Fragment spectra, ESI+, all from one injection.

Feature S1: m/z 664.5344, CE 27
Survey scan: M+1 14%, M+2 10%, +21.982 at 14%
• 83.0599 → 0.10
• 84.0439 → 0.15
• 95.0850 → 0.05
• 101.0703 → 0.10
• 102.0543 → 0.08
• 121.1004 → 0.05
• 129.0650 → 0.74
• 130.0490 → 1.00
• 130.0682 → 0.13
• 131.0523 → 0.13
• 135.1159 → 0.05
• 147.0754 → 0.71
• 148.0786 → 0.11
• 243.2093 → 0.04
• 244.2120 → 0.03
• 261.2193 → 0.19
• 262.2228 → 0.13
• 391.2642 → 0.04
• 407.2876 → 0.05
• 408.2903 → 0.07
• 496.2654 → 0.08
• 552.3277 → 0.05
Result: Ion C39H71N2O6+, likely [M+H]+ of C39H70N2O6; structure open. What was isolated is the M+1 isotope of that ion. Observed at 579 s.

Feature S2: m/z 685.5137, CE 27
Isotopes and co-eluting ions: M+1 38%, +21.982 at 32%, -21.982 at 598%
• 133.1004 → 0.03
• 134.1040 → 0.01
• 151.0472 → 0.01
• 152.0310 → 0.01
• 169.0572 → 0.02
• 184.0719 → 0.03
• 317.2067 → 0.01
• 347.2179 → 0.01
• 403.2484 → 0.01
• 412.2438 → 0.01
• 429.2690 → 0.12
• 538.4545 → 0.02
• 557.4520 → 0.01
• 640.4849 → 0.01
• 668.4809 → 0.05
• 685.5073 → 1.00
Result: Ion C39H70N2NaO6+, likely [M+Na]+ of C39H70N2O6; structure open. Class: Carboxylic acids and derivatives. Observed at 580 s.
Assigned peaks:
- 133.1004 = C10H13+
- 151.0472 = C5H8N2NaO2+
- 152.0310 = C5H7NNaO3+
- 169.0572 = C5H10N2NaO3+
- 184.0719 = C10H11NNaO+
- 317.2067 = C18H30NaO3+
- 347.2179 = C19H32NaO4+
- 412.2438 = C23H35NNaO4+
- 429.2690 = C23H38N2NaO4+
- 538.4545 = C34H61NNaO2+
- 640.4849 = C38H67NNaO5+
- 668.4809 = C39H67NNaO6+
- 685.5073 = precursor
Possible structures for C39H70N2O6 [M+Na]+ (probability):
- 11% CCCCCC=CCC=CC(CCCCCCC(=O)NC(CCC(N)=O)C(=O)O)OC(=O)CCCCCCCCCCCCCCC (in silico)
- 89% none of these

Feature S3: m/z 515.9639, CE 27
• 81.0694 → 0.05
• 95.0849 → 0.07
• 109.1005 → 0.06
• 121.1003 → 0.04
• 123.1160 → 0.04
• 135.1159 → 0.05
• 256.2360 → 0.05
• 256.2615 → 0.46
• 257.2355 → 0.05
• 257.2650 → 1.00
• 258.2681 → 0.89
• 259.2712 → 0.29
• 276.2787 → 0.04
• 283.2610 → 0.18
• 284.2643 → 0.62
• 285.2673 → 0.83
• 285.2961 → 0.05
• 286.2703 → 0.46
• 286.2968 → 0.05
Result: Small ions: 109.1005 C8H13+, 95.0849 C7H11+. Formula: undetermined. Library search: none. The spectrum may be mixed. Observed at 584 s.

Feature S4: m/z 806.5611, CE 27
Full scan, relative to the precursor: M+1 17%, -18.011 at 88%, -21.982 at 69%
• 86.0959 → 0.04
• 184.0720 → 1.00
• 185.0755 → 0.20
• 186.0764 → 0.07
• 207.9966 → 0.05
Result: Likely the lipid PC 38:7 (C46H78NO8P, [M+H]+). What was isolated is the M+2 isotope of that ion. Observed at 584 s.

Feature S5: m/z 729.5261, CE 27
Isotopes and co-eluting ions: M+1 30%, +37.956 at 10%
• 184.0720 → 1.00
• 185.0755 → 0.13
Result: Lipid PC 32:3 (C40H74NO8P, [M+H]+); chains and positions are not fixed. What was isolated is the M+1 isotope of that ion. Observed at 579 s.

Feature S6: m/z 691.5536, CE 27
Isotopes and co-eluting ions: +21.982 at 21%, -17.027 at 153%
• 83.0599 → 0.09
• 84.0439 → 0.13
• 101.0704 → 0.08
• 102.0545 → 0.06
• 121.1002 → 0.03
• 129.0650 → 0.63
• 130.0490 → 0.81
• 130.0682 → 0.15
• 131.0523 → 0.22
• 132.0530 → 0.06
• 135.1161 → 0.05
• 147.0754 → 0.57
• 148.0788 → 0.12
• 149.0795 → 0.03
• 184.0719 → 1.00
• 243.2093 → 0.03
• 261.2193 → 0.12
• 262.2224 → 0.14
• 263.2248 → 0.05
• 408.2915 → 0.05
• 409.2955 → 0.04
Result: Small ions: 147.0754 C5H11N2O3+, 130.0490 C5H8NO3+, 129.0650 C5H9N2O2+, 102.0545 C4H8NO2+, 101.0704 C4H9N2O+, 84.0439 C4H6NO+, 83.0599 C4H7N2+. Formula: undetermined. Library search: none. Observed at 582 s.

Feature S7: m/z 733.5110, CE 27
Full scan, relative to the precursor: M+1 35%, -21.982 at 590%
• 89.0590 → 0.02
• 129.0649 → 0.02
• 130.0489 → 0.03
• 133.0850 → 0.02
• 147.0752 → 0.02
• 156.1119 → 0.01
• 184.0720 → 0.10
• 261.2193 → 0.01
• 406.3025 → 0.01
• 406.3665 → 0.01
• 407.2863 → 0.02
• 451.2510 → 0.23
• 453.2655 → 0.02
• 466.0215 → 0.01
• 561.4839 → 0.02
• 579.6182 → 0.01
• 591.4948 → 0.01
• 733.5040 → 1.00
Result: Small ions: 156.1119 C7H14N3O+, 147.0752 C5H11N2O3+, 133.0850 C6H13O3+, 130.0489 C5H8NO3+, 129.0649 C5H9N2O2+, 89.0590 C4H9O2+. Formula: undetermined. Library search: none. Observed at 583 s.

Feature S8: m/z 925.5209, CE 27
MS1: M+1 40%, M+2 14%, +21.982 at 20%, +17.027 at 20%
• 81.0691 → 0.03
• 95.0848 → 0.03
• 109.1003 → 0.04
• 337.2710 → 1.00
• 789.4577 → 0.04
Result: [M+H]+ of C45H82O15P2; probably DLCL 36:4, CCCCCC=CC=CCCCCCCCCC(=O)OCC(O)COP(=O)(O)OCC(O)COP(=O)(O)OCC(O)COC(=O)CCCCCCCCC=CC=CCCCCC or a near isomer. Class: Glycerophospholipids. Observed at 584 s.
Assigned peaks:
- 109.1003 = C8H13+
- 337.2710 = C21H37O3+
Possible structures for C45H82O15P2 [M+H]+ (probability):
- 39% DLCL 36:4, CCCCCC=CC=CCCCCCCCCC(=O)OCC(O)COP(=O)(O)OCC(O)COP(=O)(O)OCC(O)COC(=O)CCCCCCCCC=CC=CCCCCC
- 61% none of these

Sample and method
Organism: Helicoverpa armigera
MS platform: Thermo Fusion Tribrid Orbitrap
Method: positive mode
Medium: artificial diet
Time: late response (48 h)
Treatment: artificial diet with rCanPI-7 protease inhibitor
Material: whole larvae
Sample metadata: sample source: Late
Title: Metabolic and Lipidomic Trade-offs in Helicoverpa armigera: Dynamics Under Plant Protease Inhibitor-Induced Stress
